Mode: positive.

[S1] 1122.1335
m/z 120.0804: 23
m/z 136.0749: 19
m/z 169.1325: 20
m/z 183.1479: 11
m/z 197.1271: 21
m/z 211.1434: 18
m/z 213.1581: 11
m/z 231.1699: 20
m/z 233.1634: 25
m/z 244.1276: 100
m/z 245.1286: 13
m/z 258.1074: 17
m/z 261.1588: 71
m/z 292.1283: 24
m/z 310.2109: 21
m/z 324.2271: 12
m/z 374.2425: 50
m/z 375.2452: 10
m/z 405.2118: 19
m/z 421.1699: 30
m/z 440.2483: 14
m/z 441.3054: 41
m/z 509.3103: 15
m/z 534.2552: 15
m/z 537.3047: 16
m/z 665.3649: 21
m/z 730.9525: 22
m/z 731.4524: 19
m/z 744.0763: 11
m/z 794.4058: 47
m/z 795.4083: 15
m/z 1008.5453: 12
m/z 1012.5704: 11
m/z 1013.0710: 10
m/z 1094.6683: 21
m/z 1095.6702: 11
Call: No annotation. RT 4.8 min.

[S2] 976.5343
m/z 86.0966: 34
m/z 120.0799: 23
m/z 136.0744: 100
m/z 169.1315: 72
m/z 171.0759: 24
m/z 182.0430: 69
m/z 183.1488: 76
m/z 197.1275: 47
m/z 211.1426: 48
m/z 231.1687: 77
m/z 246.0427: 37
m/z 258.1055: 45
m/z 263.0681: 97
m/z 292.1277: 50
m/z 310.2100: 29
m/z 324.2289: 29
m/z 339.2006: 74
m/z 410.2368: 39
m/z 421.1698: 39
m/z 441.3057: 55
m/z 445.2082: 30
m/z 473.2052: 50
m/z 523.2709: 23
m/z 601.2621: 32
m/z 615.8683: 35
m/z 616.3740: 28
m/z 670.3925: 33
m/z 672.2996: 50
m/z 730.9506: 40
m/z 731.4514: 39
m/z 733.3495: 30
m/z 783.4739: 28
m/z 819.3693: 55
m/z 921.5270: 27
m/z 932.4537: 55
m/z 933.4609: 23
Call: Low-mass fragments fit 86.0966 C5H12N+. Often a marker: 86.0966 (leucine or isoleucine immonium); isomers are possible. RT 4.9 min.

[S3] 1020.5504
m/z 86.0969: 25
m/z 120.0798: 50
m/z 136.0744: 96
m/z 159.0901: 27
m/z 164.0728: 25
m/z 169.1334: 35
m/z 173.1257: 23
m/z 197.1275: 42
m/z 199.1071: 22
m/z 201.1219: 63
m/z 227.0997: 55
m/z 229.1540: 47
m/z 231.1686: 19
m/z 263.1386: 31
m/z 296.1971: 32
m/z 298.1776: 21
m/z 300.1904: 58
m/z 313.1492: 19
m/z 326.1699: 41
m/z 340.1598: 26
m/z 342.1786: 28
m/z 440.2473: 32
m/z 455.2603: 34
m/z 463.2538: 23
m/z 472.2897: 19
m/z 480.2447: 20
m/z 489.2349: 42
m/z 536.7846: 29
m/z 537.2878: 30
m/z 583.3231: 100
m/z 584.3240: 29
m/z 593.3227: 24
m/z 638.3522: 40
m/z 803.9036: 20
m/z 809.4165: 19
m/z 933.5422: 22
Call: Low-mass fragments fit 169.1334 C9H17N2O+, 159.0901 C10H11N2+, 86.0969 C5H12N+. Often a marker: 159.0901 (tryptophan immonium), 86.0969 (leucine or isoleucine immonium); isomers are possible. RT 4.9 min.

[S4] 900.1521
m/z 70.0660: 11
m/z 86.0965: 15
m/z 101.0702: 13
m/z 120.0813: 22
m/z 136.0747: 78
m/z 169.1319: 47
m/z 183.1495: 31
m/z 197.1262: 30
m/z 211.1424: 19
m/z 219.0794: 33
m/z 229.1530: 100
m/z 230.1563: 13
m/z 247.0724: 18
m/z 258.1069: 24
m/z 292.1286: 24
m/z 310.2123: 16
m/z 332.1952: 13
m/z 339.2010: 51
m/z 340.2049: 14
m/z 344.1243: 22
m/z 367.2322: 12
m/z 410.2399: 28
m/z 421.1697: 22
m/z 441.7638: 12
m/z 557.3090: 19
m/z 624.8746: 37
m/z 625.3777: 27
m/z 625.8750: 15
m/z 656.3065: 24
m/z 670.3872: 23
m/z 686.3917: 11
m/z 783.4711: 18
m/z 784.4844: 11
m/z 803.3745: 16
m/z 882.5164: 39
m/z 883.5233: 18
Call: Low-mass fragments fit 101.0702 C4H9N2O+, 86.0965 C5H12N+. Often a marker: 86.0965 (leucine or isoleucine immonium); isomers are possible. RT 4.9 min.

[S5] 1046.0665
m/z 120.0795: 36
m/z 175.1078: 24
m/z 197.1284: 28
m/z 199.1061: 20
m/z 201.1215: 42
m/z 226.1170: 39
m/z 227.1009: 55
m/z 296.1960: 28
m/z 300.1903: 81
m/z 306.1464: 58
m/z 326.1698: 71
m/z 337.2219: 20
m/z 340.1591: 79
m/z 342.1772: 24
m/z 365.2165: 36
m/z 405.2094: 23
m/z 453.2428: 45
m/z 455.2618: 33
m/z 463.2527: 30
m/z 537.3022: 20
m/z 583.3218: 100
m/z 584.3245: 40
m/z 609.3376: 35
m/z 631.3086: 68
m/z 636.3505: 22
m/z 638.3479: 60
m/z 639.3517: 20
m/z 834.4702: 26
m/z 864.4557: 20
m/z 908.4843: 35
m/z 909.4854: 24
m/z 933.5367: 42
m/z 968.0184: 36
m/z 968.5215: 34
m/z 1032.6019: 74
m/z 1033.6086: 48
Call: Mass differences fit C6H6 to 968.0184. RT 5.0 min.

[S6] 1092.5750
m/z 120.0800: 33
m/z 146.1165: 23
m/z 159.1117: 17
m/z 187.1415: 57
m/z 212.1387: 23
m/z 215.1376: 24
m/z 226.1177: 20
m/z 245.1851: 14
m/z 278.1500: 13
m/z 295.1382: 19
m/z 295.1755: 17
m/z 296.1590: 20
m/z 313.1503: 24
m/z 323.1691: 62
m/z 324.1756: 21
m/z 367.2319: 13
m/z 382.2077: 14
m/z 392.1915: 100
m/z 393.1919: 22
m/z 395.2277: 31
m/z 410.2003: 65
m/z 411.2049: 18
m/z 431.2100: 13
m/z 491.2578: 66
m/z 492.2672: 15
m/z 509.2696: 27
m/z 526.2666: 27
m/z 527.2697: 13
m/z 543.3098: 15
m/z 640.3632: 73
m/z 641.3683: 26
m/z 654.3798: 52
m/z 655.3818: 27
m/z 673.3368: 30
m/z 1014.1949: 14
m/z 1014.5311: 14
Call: Mass differences fit C6H6 to 1014.5311. RT 5.1 min.

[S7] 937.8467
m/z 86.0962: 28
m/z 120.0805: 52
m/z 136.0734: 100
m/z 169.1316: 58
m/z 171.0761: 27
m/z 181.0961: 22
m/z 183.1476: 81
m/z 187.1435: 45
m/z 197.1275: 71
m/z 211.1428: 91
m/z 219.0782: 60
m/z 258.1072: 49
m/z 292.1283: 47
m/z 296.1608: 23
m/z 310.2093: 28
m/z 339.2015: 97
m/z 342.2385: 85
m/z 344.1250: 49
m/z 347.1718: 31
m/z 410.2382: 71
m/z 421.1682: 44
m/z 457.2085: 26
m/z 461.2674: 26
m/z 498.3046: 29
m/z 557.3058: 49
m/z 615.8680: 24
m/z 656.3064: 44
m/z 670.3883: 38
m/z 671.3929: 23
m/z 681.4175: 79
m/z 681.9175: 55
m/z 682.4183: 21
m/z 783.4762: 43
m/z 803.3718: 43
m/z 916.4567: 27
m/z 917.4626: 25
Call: Low-mass fragments fit 86.0962 C5H12N+. Often a marker: 86.0962 (leucine or isoleucine immonium); isomers are possible. RT 5.1 min.

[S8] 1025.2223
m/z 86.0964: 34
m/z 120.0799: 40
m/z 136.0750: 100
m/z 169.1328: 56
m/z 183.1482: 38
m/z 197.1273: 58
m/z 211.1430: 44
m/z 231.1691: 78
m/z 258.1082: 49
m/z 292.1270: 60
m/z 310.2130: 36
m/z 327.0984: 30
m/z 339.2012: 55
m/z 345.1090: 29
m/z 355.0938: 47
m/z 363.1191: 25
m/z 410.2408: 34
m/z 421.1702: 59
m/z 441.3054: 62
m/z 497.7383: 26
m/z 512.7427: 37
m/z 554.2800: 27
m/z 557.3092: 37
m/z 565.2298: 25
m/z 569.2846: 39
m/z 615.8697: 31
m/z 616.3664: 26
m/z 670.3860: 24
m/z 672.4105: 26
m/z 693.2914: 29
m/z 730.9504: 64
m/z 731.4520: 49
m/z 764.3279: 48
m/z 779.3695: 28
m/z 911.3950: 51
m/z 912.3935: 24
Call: Low-mass fragments fit 86.0964 C5H12N+. Often a marker: 86.0964 (leucine or isoleucine immonium); isomers are possible. RT 5.1 min.

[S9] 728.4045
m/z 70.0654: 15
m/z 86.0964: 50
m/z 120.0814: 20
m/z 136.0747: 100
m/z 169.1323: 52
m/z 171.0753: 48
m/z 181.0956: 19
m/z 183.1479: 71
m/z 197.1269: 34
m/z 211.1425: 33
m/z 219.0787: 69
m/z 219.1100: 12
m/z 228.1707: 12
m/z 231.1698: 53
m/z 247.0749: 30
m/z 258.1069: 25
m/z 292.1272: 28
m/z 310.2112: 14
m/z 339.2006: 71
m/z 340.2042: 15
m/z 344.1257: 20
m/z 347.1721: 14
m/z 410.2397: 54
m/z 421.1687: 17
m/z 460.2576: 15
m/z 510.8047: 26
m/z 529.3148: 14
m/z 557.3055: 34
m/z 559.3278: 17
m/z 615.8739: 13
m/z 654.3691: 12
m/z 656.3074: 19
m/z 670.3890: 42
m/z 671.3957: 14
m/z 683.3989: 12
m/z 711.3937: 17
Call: Low-mass fragments fit 171.0753 C7H11N2O3+, 86.0964 C5H12N+, 70.0654 C4H8N+. Often a marker: 86.0964 (leucine or isoleucine immonium), 70.0654 (proline immonium); isomers are possible. RT 5.1 min.

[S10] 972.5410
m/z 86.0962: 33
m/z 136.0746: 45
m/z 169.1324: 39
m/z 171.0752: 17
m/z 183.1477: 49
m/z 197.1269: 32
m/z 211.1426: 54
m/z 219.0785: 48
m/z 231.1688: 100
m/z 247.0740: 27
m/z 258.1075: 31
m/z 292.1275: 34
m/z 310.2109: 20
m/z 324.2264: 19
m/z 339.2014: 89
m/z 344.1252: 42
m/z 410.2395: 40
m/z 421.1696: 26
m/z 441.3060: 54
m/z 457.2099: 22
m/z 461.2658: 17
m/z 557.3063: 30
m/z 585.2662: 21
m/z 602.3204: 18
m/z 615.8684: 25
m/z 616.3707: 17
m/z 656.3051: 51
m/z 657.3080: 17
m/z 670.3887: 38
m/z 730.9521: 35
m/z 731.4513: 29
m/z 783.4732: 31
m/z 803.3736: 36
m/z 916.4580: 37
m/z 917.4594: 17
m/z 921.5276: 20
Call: Low-mass fragments fit 171.0752 C7H11N2O3+, 86.0962 C5H12N+. Often a marker: 86.0962 (leucine or isoleucine immonium); isomers are possible. RT 5.1 min.

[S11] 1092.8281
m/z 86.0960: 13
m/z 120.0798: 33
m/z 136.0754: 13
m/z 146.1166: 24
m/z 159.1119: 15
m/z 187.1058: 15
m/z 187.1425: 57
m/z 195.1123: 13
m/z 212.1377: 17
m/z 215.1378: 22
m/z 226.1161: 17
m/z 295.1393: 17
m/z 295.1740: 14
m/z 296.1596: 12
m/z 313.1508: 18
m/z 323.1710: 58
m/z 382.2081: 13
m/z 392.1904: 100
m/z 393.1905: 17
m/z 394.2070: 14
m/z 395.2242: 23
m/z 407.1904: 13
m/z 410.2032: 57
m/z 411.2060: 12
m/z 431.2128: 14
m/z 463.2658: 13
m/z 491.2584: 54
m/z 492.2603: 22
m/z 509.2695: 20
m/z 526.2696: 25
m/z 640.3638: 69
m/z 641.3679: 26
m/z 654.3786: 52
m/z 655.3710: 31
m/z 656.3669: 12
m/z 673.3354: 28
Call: Low-mass fragments fit 136.0754 C8H10NO+, 86.0960 C5H12N+. RT 5.2 min.

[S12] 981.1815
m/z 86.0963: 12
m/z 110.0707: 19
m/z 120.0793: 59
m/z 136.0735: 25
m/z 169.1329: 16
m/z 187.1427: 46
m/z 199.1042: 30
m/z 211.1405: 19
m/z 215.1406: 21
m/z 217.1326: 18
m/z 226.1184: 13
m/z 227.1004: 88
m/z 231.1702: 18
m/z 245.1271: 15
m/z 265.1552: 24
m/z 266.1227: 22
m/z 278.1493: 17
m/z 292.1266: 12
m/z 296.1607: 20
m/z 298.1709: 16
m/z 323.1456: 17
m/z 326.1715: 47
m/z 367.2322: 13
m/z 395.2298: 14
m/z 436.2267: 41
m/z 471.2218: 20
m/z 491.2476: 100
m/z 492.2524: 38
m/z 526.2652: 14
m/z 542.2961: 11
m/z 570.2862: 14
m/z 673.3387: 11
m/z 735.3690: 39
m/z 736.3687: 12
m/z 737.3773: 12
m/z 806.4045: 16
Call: Low-mass fragments fit 86.0963 C5H12N+. RT 5.3 min.

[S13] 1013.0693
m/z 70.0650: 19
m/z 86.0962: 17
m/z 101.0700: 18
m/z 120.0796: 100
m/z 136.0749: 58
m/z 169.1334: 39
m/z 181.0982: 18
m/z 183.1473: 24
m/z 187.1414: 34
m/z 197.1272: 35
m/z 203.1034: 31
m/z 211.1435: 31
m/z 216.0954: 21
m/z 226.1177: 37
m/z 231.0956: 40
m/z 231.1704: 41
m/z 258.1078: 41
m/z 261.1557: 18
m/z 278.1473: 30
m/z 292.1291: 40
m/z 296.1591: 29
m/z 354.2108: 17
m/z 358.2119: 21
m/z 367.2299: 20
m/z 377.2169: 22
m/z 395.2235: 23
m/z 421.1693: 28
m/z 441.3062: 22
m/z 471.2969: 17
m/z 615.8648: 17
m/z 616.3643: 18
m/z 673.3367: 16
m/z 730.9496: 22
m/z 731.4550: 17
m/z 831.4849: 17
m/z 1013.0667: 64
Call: Low-mass fragments fit 169.1334 C9H17N2O+, 101.0700 C4H9N2O+, 86.0962 C5H12N+, 70.0650 C4H8N+. Often a marker: 86.0962 (leucine or isoleucine immonium), 70.0650 (proline immonium); isomers are possible. RT 5.4 min.

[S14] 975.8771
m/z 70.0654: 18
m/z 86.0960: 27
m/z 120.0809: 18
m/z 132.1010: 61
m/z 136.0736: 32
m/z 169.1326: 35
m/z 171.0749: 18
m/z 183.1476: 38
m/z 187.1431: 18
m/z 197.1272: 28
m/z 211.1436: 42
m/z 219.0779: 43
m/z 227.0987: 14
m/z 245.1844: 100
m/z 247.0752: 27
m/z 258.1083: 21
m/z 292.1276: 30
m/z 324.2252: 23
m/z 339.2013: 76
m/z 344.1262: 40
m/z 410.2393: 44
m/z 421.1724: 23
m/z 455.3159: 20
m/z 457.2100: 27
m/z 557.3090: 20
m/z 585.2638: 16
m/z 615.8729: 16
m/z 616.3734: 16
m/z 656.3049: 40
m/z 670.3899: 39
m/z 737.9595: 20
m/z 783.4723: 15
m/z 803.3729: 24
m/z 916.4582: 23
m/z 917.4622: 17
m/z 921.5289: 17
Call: Low-mass fragments fit 171.0749 C7H11N2O3+, 86.0960 C5H12N+, 70.0654 C4H8N+. Often a marker: 86.0960 (leucine or isoleucine immonium), 70.0654 (proline immonium); isomers are possible. RT 5.4 min.

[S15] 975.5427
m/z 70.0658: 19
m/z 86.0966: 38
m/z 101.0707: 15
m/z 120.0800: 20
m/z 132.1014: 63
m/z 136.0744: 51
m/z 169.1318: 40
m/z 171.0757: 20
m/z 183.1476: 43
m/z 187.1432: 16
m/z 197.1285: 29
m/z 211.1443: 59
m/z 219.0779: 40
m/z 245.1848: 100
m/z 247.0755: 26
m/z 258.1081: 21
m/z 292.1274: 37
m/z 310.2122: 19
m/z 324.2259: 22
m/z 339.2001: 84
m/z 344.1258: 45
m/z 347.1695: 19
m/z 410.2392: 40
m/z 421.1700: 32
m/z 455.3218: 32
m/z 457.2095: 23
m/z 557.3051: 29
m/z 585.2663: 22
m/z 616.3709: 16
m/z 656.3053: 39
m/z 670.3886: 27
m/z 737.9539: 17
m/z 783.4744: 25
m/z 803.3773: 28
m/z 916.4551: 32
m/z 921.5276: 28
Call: Low-mass fragments fit 132.1014 C6H14NO2+, 101.0707 C4H9N2O+, 86.0966 C5H12N+. Often a marker: 86.0966 (leucine or isoleucine immonium); isomers are possible. RT 5.4 min.

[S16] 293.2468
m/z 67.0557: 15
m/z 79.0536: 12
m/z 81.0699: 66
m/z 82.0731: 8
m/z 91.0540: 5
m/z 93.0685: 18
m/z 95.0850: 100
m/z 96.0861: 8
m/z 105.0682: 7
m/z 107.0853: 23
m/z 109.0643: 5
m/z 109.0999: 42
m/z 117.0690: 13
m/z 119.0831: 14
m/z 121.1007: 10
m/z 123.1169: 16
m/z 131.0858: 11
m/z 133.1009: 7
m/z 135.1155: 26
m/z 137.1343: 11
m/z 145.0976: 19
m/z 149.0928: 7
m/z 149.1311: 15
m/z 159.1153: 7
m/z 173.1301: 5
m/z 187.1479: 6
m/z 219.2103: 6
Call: Tentatively the lipid FA 18:3 methyl ester (C19H32O2, [M+H]+). Estimated probability 0.52. RT 7.5 min.
Fragment ions: 79.0536 = C6H7+; 81.0699 = C6H9+; 91.0540 = C7H7+; 93.0685 = C7H9+; 95.0850 = C7H11+; 107.0853 = C8H11+; 109.0643 = C7H9O+; 109.0999 = C8H13+; 117.0690 = C9H9+; 121.1007 = C9H13+; 123.1169 = C9H15+; 131.0858 = C10H11+; 133.1009 = C10H13+; 135.1155 = C10H15+; 149.1311 = C11H17+; 159.1153 = C12H15+; 219.2103 = C16H27+ loss of C3H6O2

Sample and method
Source: Mus musculus
Acquired on: impact
Preparation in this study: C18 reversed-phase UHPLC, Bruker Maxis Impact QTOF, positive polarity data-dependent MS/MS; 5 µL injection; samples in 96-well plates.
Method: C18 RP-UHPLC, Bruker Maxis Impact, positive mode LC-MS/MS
